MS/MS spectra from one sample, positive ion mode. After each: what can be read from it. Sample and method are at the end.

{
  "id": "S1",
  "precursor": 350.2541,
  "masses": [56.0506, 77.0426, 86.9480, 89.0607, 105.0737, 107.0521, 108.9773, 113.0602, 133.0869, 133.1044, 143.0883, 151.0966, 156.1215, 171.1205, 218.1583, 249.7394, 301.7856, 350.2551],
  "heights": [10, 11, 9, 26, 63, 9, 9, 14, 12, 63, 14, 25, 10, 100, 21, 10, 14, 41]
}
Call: Small ions: 133.0869 C6H13O3+, 113.0602 C6H9O2+, 89.0607 C4H9O2+. No formula scored well. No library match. Retention 2.4 min. CE 40.

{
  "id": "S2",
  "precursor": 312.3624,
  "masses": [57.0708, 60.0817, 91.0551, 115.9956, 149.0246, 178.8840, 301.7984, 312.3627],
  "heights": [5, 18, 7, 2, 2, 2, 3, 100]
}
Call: Tentatively trimethyl(octadecyl)azanium, CCCCCCCCCCCCCCCCCC[N+](C)(C)C or a related isomer (C21H46N, [M]+). Likely class: Organonitrogen compounds. Retention 2.5 min. CE 40.
Peak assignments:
  57.0708: C4H9+
  60.0817: C3H10N+
  312.3627: precursor
Chance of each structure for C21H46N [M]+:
  trimethyl(octadecyl)azanium, CCCCCCCCCCCCCCCCCC[N+](C)(C)C (66%)
  none of these (34%)

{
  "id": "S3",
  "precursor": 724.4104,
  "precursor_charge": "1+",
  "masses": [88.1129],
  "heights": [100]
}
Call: Small ions: 88.1129 C5H14N+. Tentative formulas, best first: C34H62NO15+ 0.37. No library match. Retention 2.6 min. CE 40.

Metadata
Species: Homo sapiens; Rickettsia parkeri
Acquired on: Thermo Q Exactive HF hybrid Orbitrap
Strain: A549
Time: 4 days
Material: A549 cells
Treatment: Rickettsia parkeri infection
Project: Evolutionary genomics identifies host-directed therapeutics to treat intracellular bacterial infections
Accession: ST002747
